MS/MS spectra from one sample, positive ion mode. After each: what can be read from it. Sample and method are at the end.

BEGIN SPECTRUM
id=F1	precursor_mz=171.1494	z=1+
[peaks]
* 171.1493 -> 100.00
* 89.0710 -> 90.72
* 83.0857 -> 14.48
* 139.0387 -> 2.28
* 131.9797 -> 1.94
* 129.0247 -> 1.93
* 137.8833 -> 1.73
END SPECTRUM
Likely formula C9H18N2O ([M+H]+, ion C9H19N2O+). Estimated probability 0.88. Retention 0.2 min.
Ranked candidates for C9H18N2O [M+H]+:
- 0.24 3-Cyclohexyl-1,1-dimethylurea, CN(C)C(=O)NC1CCCCC1
- 0.05 1-Cyclohexyl-3-ethylurea, CCNC(=O)NC1CCCCC1
- 0.71 other

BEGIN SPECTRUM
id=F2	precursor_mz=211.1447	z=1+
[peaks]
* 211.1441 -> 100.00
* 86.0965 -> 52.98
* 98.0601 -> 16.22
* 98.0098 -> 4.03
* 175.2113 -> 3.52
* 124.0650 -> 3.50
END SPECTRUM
Likely formula C11H18N2O2 ([M+H]+, ion C11H19N2O2+). Estimated probability 0.71. Retention 0.3 min.

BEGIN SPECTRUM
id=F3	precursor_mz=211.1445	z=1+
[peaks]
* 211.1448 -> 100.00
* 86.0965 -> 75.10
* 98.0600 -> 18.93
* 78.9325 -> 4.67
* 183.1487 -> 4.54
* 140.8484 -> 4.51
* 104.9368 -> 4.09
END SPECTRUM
[M+H]+ of C11H18N2O2; a weak lead is Cyclo(proline-leucine), CC(C)CC1NC(=O)C2CCCN2C1=O or something close to it. Class: Carboxylic acids and derivatives. Estimated probability 0.51. Retention 0.4 min.
Ranked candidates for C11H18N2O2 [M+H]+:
- 0.42 Cyclo(proline-leucine), CC(C)CC1NC(=O)C2CCCN2C1=O
- 0.58 other

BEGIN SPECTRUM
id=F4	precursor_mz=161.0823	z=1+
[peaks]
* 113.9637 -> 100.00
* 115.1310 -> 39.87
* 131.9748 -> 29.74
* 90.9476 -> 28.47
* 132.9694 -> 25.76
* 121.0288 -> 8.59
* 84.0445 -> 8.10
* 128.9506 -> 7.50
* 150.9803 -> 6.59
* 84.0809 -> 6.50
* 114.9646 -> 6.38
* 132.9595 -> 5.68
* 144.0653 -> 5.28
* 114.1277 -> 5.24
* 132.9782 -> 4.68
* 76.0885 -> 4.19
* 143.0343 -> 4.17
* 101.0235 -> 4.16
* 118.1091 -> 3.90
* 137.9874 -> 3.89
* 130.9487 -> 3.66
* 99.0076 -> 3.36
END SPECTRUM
Ion formula C8H9N4+; adduct and structure open. This scan alone may not settle the call. Much of the strong signal is not assigned to this ion. Retention 0.5 min.

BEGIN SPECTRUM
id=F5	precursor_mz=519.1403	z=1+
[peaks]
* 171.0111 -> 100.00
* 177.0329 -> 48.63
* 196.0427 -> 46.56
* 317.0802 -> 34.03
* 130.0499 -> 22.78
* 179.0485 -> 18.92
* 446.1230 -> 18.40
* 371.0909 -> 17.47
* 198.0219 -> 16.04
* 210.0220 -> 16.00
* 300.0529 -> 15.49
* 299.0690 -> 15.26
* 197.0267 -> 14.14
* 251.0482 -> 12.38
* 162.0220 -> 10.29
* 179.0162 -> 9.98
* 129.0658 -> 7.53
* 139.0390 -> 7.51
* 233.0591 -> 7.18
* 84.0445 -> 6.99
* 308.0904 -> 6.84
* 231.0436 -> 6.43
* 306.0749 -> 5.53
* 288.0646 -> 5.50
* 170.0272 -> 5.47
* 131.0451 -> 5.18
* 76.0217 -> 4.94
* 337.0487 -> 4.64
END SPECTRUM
Likely formula C19H26N4O11S ([M+H]+, ion C19H27N4O11S+). Estimated probability 0.81. Retention 0.5 min.

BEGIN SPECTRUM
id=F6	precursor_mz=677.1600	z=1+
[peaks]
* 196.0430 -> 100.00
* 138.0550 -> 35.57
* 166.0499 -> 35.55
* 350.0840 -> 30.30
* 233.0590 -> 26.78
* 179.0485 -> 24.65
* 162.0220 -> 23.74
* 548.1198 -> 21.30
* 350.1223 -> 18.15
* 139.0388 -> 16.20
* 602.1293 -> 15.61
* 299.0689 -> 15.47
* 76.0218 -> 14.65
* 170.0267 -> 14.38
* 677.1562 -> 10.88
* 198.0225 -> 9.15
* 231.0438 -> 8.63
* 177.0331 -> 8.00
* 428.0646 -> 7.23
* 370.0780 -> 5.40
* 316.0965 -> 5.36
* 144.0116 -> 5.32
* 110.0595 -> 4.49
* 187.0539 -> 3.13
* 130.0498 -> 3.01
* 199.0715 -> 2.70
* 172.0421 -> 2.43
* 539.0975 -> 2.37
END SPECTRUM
Mass differences fit C2H5NO2 to 602.1293. By mass alone: 139.0388 C7H7O3+, 138.0550 C7H8NO2+. Retention 0.5 min.

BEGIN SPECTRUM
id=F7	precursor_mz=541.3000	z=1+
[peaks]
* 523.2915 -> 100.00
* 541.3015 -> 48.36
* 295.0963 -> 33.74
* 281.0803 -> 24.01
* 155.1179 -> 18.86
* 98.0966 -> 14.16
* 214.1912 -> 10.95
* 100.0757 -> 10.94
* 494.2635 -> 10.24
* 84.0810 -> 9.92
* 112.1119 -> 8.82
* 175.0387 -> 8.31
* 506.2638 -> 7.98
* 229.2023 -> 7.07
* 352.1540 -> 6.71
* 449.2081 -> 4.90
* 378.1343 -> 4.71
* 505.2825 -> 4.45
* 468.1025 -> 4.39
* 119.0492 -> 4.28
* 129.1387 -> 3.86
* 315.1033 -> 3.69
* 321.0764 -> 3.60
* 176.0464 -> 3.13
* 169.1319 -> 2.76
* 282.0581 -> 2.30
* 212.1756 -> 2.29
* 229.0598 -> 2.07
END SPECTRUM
Likely formula C29H40N4O6 ([M+H]+, ion C29H41N4O6+). Estimated probability 0.83. Retention 0.6 min.

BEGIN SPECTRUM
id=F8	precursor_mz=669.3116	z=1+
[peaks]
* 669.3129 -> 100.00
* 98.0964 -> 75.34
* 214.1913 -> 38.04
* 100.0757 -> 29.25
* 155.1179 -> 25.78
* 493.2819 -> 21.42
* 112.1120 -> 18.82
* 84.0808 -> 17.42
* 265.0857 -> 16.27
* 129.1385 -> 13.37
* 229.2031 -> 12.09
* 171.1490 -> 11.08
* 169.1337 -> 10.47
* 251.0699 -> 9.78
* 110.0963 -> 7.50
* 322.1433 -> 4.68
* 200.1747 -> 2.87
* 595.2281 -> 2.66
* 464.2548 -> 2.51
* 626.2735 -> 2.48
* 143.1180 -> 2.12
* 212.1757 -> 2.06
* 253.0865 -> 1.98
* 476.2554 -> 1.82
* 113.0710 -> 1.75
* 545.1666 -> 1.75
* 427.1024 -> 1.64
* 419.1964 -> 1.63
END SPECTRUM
Likely formula C34H44N4O10 ([M+H]+, ion C34H45N4O10+). Estimated probability 0.75. Retention 0.6 min.

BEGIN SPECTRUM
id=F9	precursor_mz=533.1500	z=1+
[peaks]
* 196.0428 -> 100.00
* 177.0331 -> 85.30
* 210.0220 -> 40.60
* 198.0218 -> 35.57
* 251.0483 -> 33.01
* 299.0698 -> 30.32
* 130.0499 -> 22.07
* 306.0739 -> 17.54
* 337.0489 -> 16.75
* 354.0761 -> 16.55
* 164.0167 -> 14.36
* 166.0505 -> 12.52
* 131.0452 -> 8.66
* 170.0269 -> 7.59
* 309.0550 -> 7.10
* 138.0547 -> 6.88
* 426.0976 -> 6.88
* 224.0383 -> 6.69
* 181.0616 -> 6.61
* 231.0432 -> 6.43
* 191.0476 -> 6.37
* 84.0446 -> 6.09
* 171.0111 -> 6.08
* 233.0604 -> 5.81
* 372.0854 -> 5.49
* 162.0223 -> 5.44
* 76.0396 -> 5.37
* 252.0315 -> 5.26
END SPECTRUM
By mass alone: 130.0499 C5H8NO3+, 84.0446 C4H6NO+, 76.0396 C2H6NO2+. Retention 0.6 min.

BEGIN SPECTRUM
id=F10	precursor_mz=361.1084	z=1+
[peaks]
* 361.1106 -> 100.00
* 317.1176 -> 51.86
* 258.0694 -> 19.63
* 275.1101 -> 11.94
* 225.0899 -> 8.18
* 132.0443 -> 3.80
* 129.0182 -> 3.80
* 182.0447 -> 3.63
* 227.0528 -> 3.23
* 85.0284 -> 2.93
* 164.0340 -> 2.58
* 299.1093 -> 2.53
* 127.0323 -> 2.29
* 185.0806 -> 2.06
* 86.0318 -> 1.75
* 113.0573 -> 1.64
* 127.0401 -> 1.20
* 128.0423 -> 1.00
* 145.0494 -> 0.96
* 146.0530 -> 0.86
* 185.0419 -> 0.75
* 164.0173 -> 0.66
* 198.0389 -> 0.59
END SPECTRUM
Mass differences fit CO2 to 317.1176. By mass alone: 85.0284 C4H5O2+. Retention 0.7 min.

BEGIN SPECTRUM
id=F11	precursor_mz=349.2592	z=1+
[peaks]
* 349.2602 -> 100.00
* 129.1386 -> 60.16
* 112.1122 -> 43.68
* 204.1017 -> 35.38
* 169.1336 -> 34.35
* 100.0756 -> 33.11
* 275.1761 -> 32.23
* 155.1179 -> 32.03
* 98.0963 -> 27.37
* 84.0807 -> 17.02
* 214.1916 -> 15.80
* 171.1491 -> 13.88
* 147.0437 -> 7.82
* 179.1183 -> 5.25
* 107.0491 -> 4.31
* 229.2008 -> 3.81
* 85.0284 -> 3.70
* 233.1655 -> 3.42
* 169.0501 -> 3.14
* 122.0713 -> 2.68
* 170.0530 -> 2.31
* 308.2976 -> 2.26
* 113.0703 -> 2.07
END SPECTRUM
Tentative composition C19H33N4O2+. Estimated probability 0.61. Retention 0.7 min.
Ranked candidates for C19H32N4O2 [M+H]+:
- 0.09 8-(4-hydroxyphenyl)-1,5,9,13-tetrazacycloheptadecan-6-one, OC1=NCCCNCCCCNCCCNC(c2ccc(O)cc2)C1 (in silico)
- 0.04 8-(3-hydroxyphenyl)-1,5,9,13-tetrazacycloheptadecan-6-one, O=C1CC(c2cccc(O)c2)NCCCNCCCCNCCCN1
- 0.03 NCCCNCCCCNCCCNC(=O)C=Cc1ccc(O)cc1 (in silico)
- 0.84 other

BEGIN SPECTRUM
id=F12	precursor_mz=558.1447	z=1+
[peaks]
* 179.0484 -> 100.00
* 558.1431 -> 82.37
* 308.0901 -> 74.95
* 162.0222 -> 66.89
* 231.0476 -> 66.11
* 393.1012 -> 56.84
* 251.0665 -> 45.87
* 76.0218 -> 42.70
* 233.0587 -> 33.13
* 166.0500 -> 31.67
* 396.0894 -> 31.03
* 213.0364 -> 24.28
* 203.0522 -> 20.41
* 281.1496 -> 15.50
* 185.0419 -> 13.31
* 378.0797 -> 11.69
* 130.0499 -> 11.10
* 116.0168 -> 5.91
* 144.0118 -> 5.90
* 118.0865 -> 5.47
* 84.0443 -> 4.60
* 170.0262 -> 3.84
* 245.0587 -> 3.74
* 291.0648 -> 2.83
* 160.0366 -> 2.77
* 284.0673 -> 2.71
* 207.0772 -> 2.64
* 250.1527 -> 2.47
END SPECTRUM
Mass differences fit C6H12O6 to 378.0797. Tentative composition C21H29NNaO15+. This scan alone may not settle the call. Estimated probability 0.63. Retention 0.7 min.

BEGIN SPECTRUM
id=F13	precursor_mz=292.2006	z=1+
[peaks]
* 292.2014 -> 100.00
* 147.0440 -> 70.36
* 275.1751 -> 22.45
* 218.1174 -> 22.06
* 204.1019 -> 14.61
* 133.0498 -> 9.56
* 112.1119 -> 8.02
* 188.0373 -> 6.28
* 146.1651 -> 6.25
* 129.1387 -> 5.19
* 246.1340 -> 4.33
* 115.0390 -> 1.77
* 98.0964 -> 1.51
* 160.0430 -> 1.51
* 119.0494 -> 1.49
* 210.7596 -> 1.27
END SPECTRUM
Mass differences fit NH3 to 275.1751. Tentatively p-Coumaroyl spermidine, NCCCNCCCCNC(=O)C=Cc1ccc(O)cc1 (C16H25N3O2, [M+H]+). Class: Benzene and substituted derivatives. Estimated probability 0.68. Retention 0.7 min.
Ranked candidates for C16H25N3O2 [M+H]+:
- 0.68 p-Coumaroyl spermidine, NCCCNCCCCNC(=O)C=Cc1ccc(O)cc1
- 0.32 other

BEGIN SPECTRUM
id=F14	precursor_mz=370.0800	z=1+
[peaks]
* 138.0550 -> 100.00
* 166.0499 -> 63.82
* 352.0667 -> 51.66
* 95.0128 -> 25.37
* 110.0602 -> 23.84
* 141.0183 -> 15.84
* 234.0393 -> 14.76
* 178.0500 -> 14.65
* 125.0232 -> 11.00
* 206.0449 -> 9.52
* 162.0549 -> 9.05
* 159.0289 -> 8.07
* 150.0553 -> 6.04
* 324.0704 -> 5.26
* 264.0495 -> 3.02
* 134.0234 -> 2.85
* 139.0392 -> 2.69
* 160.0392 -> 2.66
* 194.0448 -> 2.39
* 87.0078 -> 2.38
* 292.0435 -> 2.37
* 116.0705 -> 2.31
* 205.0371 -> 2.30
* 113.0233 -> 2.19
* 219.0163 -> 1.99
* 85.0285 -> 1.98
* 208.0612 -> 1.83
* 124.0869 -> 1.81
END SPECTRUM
By mass alone: 138.0550 C7H8NO2+, 110.0602 C6H8NO+, 95.0128 C5H3O2+. Retention 0.7 min.

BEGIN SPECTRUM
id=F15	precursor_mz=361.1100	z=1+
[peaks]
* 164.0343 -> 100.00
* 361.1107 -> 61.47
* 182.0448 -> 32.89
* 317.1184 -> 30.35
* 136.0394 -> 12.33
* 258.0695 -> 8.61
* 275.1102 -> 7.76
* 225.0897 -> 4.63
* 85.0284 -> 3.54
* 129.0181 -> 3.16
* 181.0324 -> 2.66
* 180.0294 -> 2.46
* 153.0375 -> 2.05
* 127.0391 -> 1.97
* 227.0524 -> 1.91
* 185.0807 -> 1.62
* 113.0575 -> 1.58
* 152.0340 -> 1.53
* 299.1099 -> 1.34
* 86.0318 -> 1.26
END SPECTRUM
Tentative composition C13H22NaO10+. This scan alone may not settle the call. Much of the strong signal is not assigned to this ion. Retention 0.7 min.

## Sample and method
Organism or sample type: Zea mays, Bacillus subtilis
Acquired on: Q-Exactive
Preparation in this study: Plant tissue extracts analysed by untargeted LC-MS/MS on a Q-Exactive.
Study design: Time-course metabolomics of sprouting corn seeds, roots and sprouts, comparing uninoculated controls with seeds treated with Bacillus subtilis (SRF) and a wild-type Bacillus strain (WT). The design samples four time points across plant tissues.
Sample metadata: time: time point T4; material: sprout
Title: Corn Time Laps II
Tags: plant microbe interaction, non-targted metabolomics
